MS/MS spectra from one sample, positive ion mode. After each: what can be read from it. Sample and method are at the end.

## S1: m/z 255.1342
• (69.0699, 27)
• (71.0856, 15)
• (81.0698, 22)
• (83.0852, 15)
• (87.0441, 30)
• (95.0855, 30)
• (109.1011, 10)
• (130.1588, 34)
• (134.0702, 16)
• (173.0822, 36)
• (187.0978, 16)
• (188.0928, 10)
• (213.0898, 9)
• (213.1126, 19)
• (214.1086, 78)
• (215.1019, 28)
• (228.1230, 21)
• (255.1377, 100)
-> Precursor loses HCN to 228.1230. Fragments with one fitting formula: 173.0822 C9H9N4+, 109.1011 C8H13+, 95.0855 C7H11+, 87.0441 C4H7O2+, 83.0852 C6H11+, 81.0698 C6H9+, 71.0856 C5H11+, 69.0699 C5H9+. Elutes at 11.1 min.

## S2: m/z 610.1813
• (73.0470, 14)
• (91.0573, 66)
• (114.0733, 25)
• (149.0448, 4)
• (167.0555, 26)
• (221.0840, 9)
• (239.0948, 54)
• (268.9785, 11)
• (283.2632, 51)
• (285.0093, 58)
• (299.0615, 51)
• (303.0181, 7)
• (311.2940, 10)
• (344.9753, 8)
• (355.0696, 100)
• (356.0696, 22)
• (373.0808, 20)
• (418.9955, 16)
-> Likely siloxane background ion. Confidence 0.95. Elutes at 11.1 min.

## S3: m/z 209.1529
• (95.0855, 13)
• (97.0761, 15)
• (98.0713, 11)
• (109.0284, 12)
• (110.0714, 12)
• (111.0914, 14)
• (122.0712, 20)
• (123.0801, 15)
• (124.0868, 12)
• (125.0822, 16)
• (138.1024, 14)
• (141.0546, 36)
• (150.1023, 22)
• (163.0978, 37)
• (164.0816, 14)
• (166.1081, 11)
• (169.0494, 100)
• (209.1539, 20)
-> Ion formula probably C13H21O2+. This spectrum alone may not be enough to confirm it. Some main peaks are unassigned, so the spectrum may be mixed. Elutes at 10.9 min.

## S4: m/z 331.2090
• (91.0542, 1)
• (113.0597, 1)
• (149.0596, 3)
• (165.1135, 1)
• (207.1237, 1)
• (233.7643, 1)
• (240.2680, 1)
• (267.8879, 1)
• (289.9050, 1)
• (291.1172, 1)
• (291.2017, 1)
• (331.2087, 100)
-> Tentative formulas, best first: C13H27N6O4+ 0.16. Fragments with one fitting formula: 165.1135 C8H13N4+, 113.0597 C6H9O2+, 91.0542 C7H7+. Often a marker: 91.0542 (benzyl or tropylium); isomers are possible. Elutes at 11.0 min.

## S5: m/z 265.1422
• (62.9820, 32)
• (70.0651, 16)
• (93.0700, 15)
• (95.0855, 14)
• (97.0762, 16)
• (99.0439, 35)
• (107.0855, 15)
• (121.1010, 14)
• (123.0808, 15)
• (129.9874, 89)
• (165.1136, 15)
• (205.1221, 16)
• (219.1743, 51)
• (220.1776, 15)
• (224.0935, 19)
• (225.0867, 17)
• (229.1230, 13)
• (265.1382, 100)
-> Precursor loses C2H4O2 to 205.1221. Fragments with one fitting formula: 165.1136 C8H13N4+, 123.0808 C8H11O+, 121.1010 C9H13+, 107.0855 C8H11+, 99.0439 C5H7O2+, 97.0762 C5H9N2+, 95.0855 C7H11+, 93.0700 C7H9+, 70.0651 C4H8N+. Often a marker: 70.0651 (proline immonium); isomers are possible. Elutes at 11.0 min.

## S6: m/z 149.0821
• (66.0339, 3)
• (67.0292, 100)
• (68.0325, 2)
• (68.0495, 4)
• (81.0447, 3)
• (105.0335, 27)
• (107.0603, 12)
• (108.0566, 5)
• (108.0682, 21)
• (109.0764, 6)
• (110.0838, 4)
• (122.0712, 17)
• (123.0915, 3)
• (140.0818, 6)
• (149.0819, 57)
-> Likely formula C7H8N4 ([M+H]+, ion C7H9N4+). Confidence 0.80. Elutes at 11.0 min.
Peak assignments: 149.0819: precursor; 122.0712: C6H8N3+ (HCN lost); 109.0764: C6H9N2+ (CN2 lost); 108.0682: C6H8N2+•; 107.0603: C6H7N2+ (CH2N2 lost); 67.0292: C3H3N2+ (C4H6N2 lost)
Candidates for C7H8N4 [M+H]+, with the chance of each: (4,6-Dimethylpyrimidin-2-yl)cyanamide, Cc1cc(C)nc(NC#N)n1 0.18; (2,6-dimethylpyrimidin-4-yl)cyanamide, Cc1cc(NC#N)nc(C)n1 0.10; 5,7-dimethyl-[1,2,4]triazolo[1,5-a]pyrimidine, Cc1cc(C)n2ncnc2n1 0.06; none of these 0.66

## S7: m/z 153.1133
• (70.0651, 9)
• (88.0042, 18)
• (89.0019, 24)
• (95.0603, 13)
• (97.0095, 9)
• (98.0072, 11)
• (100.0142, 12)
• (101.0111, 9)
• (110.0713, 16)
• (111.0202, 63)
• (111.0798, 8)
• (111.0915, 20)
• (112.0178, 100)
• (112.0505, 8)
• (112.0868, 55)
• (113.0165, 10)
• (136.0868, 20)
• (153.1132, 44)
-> Composition C7H13N4+; not identified further. A better scan would help confirm this. Some main peaks are unassigned, so the spectrum may be mixed. Elutes at 11.0 min.

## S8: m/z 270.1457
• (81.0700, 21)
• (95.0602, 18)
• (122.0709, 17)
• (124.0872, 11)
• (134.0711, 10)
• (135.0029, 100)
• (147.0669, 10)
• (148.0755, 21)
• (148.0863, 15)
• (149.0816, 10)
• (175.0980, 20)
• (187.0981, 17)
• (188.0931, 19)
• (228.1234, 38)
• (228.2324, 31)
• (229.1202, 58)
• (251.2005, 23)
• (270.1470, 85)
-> Precursor loses C6H10O4 to 124.0872. Fragments with one fitting formula: 148.0863 C8H10N3+, 147.0669 C7H7N4+, 134.0711 C7H8N3+, 124.0872 C6H10N3+, 122.0709 C6H8N3+, 95.0602 C5H7N2+, 81.0700 C6H9+. Elutes at 11.1 min.

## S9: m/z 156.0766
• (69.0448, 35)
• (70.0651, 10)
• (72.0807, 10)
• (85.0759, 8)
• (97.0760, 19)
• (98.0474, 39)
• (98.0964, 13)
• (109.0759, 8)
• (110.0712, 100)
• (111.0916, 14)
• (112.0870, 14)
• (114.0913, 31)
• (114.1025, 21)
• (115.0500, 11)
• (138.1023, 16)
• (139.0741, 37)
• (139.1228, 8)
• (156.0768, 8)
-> [M+H]+ of C6H9N3O2, probably histidine, NC(Cc1c[nH]cn1)C(=O)O. Confidence 0.75. Elutes at 11.1 min.
Peak assignments: 156.0768: precursor; 139.0741: C6H9N3O+•; 115.0500: C4H7N2O2+ (C2H3N lost); 112.0870: C5H10N3+ (CO2 lost); 110.0712: C5H8N3+ histidine immonium; 97.0760: C5H9N2+ (CHNO2 lost); 85.0759: C4H9N2+ (C2HNO2 lost); 72.0807: C4H10N+ (C2N2O2 lost); 70.0651: C4H8N+ (C2H2N2O2 lost); 69.0448: C3H5N2+ (C3H5NO2 lost)
Candidates for C6H9N3O2 [M+H]+, with the chance of each: histidine, NC(Cc1c[nH]cn1)C(=O)O 0.75; none of these 0.25

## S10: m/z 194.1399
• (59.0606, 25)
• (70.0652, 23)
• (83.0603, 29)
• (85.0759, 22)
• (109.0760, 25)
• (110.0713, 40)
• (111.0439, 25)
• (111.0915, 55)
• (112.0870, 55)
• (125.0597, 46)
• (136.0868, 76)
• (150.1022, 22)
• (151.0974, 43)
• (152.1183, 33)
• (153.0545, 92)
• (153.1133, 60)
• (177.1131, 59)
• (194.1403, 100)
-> Ion formula probably C9H16N5+. Confidence 0.88. Elutes at 11.1 min.
Peak assignments: 194.1403: precursor; 153.1133: C7H13N4+ (C2H3N lost); 152.1183: C8H14N3+ (CH2N2 lost); 151.0974: C7H11N4+ (C2H5N lost); 150.1022: C8H12N3+ (CH4N2 lost); 136.0868: C7H10N3+ (C2H6N2 lost); 112.0870: C5H10N3+ (C4H6N2 lost); 111.0915: C6H11N2+ (C3H5N3 lost); 110.0713: C5H8N3+ (C4H8N2 lost); 109.0760: C6H9N2+ (C3H7N3 lost); 85.0759: C4H9N2+; 83.0603: C4H7N2+; 70.0652: C4H8N+; 59.0606: C2H7N2+

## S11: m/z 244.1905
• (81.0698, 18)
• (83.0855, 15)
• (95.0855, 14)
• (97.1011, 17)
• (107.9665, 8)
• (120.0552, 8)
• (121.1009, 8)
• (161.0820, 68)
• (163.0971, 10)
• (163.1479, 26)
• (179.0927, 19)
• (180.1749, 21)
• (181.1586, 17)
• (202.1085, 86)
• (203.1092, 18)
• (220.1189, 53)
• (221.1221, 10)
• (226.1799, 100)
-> Likely formula C13H25NO3 ([M+H]+, ion C13H26NO3+). Elutes at 10.8 min.

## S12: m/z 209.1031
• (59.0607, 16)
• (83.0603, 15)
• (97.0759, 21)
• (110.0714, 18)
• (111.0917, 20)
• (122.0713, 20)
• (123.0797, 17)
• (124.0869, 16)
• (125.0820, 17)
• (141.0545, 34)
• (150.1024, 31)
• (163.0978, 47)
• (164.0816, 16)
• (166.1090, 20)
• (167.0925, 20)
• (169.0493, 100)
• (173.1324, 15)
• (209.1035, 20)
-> Ion formula probably C9H13N4O2+. A better scan would help confirm this. Confidence 0.76. Elutes at 10.9 min.
Peak assignments: 209.1035: precursor; 167.0925: C7H11N4O+ (C2H2O lost); 164.0816: C8H10N3O+ (CH3NO lost); 163.0978: C8H11N4+ (CH2O2 lost); 150.1024: C8H12N3+ (CHNO2 lost); 125.0820: C5H9N4+ (C4H4O2 lost); 124.0869: C6H10N3+ (C3H3NO2 lost); 122.0713: C6H8N3+ (C3H5NO2 lost); 111.0917: C6H11N2+ (C3H2N2O2 lost); 110.0714: C5H8N3+ (C4H5NO2 lost); 97.0759: C5H9N2+; 83.0603: C4H7N2+; 59.0607: C2H7N2+

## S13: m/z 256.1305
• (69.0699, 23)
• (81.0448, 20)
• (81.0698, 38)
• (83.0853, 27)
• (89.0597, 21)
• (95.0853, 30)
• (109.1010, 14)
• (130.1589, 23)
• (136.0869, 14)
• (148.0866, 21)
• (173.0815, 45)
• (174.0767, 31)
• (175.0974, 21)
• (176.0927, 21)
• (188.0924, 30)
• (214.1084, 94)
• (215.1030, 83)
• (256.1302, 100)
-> Fragments with one fitting formula: 148.0866 C8H10N3+, 136.0869 C7H10N3+, 130.1589 C8H20N+, 109.1010 C8H13+, 95.0853 C7H11+, 89.0597 C4H9O2+, 83.0853 C6H11+, 81.0698 C6H9+, 81.0448 C4H5N2+, 69.0699 C5H9+. Often a marker: 89.0597 (polyethylene glycol unit); isomers are possible. Elutes at 11.0 min.

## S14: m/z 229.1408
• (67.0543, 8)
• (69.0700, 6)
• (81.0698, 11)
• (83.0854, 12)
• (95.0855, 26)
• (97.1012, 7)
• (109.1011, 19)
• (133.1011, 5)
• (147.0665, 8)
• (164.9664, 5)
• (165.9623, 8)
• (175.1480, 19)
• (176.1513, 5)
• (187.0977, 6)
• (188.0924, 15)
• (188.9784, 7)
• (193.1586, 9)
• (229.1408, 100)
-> Unknown. Elutes at 11.0 min.

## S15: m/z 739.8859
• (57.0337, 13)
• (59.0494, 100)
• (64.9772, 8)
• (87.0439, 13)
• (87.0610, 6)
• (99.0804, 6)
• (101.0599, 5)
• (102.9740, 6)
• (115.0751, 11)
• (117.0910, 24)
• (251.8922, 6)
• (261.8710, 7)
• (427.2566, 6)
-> Fragments with one fitting formula: 117.0910 C6H13O2+, 115.0751 C6H11O2+, 101.0599 C5H9O2+, 99.0804 C6H11O+, 87.0439 C4H7O2+, 59.0494 C3H7O+, 57.0337 C3H5O+. Elutes at 10.9 min.

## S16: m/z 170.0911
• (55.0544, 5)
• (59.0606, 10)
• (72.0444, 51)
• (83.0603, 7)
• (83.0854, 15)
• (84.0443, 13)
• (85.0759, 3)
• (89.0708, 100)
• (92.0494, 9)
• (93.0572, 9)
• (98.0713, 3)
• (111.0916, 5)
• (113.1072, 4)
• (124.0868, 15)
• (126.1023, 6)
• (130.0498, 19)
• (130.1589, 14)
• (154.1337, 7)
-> Precursor loses CH2O2 to 124.0868. Fragments with one fitting formula: 126.1023 C6H12N3+, 124.0868 C6H10N3+, 111.0916 C6H11N2+, 92.0494 C6H6N+, 89.0708 C3H9N2O+, 84.0443 C4H6NO+, 83.0603 C4H7N2+, 72.0444 C3H6NO+, 59.0606 C2H7N2+. Elutes at 10.9 min.

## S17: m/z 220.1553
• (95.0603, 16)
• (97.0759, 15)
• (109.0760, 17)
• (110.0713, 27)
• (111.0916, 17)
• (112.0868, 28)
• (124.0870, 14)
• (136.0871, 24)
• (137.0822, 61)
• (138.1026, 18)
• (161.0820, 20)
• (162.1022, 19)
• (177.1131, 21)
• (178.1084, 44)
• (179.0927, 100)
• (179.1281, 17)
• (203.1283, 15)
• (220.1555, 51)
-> Ion formula probably C11H18N5+. Confidence 0.52. Elutes at 10.9 min.
Peak assignments: 220.1555: precursor; 203.1283: C11H15N4+ (NH3 lost); 179.1281: C9H15N4+ (C2H3N lost); 178.1084: C8H12N5+ (C3H6 lost); 162.1022: C9H12N3+ (C2H6N2 lost); 161.0820: C8H9N4+ (C3H9N lost); 138.1026: C7H12N3+ (C4H6N2 lost); 137.0822: C6H9N4+ (C5H9N lost); 136.0871: C7H10N3+ (C4H8N2 lost); 124.0870: C6H10N3+ (C5H8N2 lost); 112.0868: C5H10N3+; 111.0916: C6H11N2+; 110.0713: C5H8N3+; 109.0760: C6H9N2+; 97.0759: C5H9N2+; 95.0603: C5H7N2+

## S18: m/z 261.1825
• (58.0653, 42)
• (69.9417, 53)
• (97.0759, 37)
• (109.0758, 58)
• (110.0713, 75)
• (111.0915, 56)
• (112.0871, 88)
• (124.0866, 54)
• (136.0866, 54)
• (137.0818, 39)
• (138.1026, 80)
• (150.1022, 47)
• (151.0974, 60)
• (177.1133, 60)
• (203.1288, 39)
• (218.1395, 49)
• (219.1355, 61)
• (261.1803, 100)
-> Tentative formulas, best first: C13H21N6+ 0.60. Assuming C13H21N6+: fragment formulas: 219.1355 C10H15N6+, 218.1395 C11H16N5+, 203.1288 C11H15N4+, 151.0974 C7H11N4+, 150.1022 C8H12N3+, 138.1026 C7H12N3+, 137.0818 C6H9N4+, 136.0866 C7H10N3+, 124.0866 C6H10N3+, 112.0871 C5H10N3+, 111.0915 C6H11N2+, 110.0713 C5H8N3+, 109.0758 C6H9N2+, 97.0759 C5H9N2+, 58.0653 C3H8N+. Precursor loses C3H6 to 219.1355. Elutes at 11.1 min.

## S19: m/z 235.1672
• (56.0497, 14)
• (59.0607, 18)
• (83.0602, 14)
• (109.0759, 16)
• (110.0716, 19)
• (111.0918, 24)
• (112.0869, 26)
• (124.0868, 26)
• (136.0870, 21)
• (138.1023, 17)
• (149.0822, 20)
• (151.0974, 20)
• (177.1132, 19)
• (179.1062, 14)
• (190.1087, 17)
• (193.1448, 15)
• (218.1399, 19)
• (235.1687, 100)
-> Tentative formulas, best first: C11H19N6+ 0.48. Precursor loses NH3 to 218.1399, C2H7N to 190.1087. Fragments with one fitting formula: 151.0974 C7H11N4+, 149.0822 C7H9N4+, 138.1023 C7H12N3+, 136.0870 C7H10N3+, 124.0868 C6H10N3+, 112.0869 C5H10N3+, 110.0716 C5H8N3+, 59.0607 C2H7N2+, 56.0497 C3H6N+. Often a marker: 110.0716 (histidine immonium); isomers are possible. Elutes at 11.0 min.

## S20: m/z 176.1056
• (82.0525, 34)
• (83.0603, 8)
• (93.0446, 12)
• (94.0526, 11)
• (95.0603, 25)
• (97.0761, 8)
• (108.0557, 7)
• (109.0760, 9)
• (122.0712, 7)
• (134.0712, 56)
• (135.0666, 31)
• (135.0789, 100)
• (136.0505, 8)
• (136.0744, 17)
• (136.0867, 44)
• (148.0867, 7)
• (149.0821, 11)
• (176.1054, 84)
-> Fragments with one fitting formula: 149.0821 C7H9N4+, 148.0867 C8H10N3+, 136.0867 C7H10N3+, 135.0666 C6H7N4+, 134.0712 C7H8N3+, 122.0712 C6H8N3+, 109.0760 C6H9N2+, 108.0557 C5H6N3+. Elutes at 11.0 min.

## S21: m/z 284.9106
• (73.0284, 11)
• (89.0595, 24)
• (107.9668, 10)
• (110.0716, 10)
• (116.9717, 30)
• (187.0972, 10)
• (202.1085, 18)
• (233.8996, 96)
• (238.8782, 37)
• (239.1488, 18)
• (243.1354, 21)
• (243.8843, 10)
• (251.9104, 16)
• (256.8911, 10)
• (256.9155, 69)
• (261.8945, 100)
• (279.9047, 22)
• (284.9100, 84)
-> Likely inorganic or metal-containing ion. Confidence 0.80. Elutes at 11.0 min.

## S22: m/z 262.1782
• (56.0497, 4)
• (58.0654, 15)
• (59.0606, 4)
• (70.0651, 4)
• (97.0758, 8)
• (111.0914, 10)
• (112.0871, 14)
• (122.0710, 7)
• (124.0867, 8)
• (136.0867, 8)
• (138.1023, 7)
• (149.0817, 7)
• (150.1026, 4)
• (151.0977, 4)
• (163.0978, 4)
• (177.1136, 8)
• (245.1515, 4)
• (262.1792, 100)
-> Tentative formulas, best first: C12H20N7+ 0.30. Precursor loses NH3 to 245.1515. Fragments with one fitting formula: 163.0978 C8H11N4+, 151.0977 C7H11N4+, 149.0817 C7H9N4+, 112.0871 C5H10N3+, 111.0914 C6H11N2+, 97.0758 C5H9N2+, 70.0651 C4H8N+, 59.0606 C2H7N2+, 58.0654 C3H8N+, 56.0497 C3H6N+. Often a marker: 70.0651 (proline immonium); isomers are possible. Elutes at 11.1 min.

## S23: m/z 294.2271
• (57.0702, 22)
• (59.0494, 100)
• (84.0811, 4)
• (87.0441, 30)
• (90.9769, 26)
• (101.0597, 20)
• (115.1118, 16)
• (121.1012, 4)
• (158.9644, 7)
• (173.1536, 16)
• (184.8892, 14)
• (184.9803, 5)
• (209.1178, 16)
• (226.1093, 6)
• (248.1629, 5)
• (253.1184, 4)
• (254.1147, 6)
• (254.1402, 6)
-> Ion formula probably C14H32NO5+. Confidence 0.82. Elutes at 10.9 min.
Peak assignments: 173.1536: C10H21O2+; 121.1012: C9H13+; 115.1118: C7H15O+; 101.0597: C5H9O2+; 87.0441: C4H7O2+; 59.0494: C3H7O+; 57.0702: C4H9+

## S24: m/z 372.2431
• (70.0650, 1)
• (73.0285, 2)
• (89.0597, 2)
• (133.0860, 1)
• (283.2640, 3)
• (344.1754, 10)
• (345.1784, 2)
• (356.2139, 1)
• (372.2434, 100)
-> Ion formula probably C25H30N3+. Elutes at 10.9 min.

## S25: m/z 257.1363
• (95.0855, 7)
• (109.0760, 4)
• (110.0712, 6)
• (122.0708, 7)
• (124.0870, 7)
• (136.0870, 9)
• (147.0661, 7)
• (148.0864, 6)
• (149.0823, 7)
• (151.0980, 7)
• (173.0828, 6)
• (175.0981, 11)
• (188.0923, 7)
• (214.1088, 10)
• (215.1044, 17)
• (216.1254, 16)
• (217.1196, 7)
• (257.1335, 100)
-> Fragments with one fitting formula: 151.0980 C7H11N4+, 149.0823 C7H9N4+, 148.0864 C8H10N3+, 147.0661 C7H7N4+, 136.0870 C7H10N3+, 124.0870 C6H10N3+, 122.0708 C6H8N3+, 110.0712 C5H8N3+, 109.0760 C6H9N2+, 95.0855 C7H11+. Often a marker: 110.0712 (histidine immonium); isomers are possible. Elutes at 11.0 min.

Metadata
Source given for the study: built environment
Instrument: Q Exactive
Preparation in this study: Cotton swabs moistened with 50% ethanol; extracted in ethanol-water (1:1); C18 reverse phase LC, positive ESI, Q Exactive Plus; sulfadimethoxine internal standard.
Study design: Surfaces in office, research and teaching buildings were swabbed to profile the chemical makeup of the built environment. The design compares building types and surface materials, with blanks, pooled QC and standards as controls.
Material: cloth surface swab
Extract: 50% ethanol
Setting: office building
Method: C18 positive ESI Q Exactive Plus
Surface location: floor_by_exit
Title: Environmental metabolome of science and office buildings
